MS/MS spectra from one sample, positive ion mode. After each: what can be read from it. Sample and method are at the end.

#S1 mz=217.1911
* (201.112, 15)
* (190.963, 14)
* (183.101, 10)
* (176.972, 35)
* (174.121, 11)
* (173.117, 88)
* (173.081, 19)
* (172.952, 39)
* (172.133, 100) (C9H18NO2+ loss of C2H7N)
* (157.122, 10) (C9H17O2+ loss of C2H8N2)
* (156.110, 6)
* (155.107, 68)
* (155.070, 22)
* (154.942, 18)
* (140.115, 6)
* (139.112, 44) (C9H15O+ loss of C2H10N2O)
* (137.096, 14)
* (136.931, 7)
* (129.055, 6)
* (128.951, 22)
* (121.101, 17) (C9H13+ loss of C2H12N2O2)
* (119.086, 18) (C9H11+ loss of C2H14N2O2)
* (113.096, 18) (C7H13O+)
* (111.044, 14) (C6H7O2+)
* (109.102, 63) (C8H13+)
* (97.065, 5) (C6H9O+)
* (95.086, 45) (C7H11+)
* (93.070, 20) (C7H9+)
* (85.102, 8) (C6H13+)
* (83.050, 10) (C5H7O+)
* (81.070, 11) (C6H9+)
* (80.948, 7)
* (79.055, 6) (C6H7+)
* (71.050, 6) (C4H7O+)
* (67.055, 21) (C5H7+)
* (61.040, 24)
Call: Best ion formula, uncertain: C11H25N2O2+. This ion alone may not settle the call. (p = 0.67). Retention time: 2.7 min.

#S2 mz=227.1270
* (227.126, 34) (C12H19O4+ (precursor))
* (209.153, 39)
* (193.122, 16)
* (191.143, 26)
* (186.956, 21)
* (181.951, 17)
* (173.133, 20)
* (167.107, 20) (C10H15O2+ loss of C2H4O2)
* (166.058, 16)
* (165.055, 100) (C9H9O3+ loss of C3H10O)
* (163.940, 57)
* (163.112, 22) (C11H15O+ loss of CH2O2 + H2O)
* (155.070, 21) (C8H11O3+ loss of C4H8O)
* (151.112, 71) (C10H15O+ loss of C2H4O3)
* (149.096, 17) (C10H13O+ loss of C2H6O3)
* (145.101, 18) (C11H13+ loss of CH6O4)
* (135.117, 14) (C10H15+ loss of C2H4O4)
* (133.101, 19) (C10H13+ loss of C2H6O4)
* (128.951, 31)
* (127.076, 25) (C7H11O2+)
* (123.081, 61) (C8H11O+)
* (121.101, 54) (C9H13+)
* (121.029, 63) (C7H5O2+)
* (119.086, 19) (C9H11+)
* (109.102, 22) (C8H13+)
* (109.065, 19) (C7H9O+)
* (107.086, 20) (C8H11+)
* (105.070, 16) (C8H9+)
* (99.081, 33) (C6H11O+)
* (99.045, 15) (C5H7O2+)
* (97.065, 16) (C6H9O+)
* (95.086, 25) (C7H11+)
* (93.070, 34) (C7H9+)
* (90.977, 15)
* (85.065, 17) (C5H9O+)
* (81.071, 15) (C6H9+)
Call: Composition C12H19O4+; not identified further. A better scan would help confirm this. (p = 0.90). Retention time: 2.7 min.

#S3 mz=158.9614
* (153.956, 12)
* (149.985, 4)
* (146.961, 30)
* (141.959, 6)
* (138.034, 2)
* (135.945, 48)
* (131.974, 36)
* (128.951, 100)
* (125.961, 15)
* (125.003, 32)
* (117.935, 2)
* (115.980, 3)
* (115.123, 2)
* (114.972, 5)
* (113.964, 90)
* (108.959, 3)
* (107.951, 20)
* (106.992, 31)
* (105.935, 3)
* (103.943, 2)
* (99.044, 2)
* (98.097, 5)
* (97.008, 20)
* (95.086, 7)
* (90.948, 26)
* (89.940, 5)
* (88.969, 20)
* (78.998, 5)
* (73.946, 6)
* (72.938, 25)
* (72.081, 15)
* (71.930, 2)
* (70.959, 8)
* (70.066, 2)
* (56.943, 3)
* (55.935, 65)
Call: Reads as inorganic or metal-containing ion. (p = 0.80). Retention time: 2.7 min.

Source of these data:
Organism or sample type: Homo sapiens
Acquired on: Q Exactive
Study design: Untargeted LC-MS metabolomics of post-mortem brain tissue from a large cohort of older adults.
Material: brain tissue
Dataset: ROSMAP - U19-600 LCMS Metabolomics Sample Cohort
Keywords: brain
Repository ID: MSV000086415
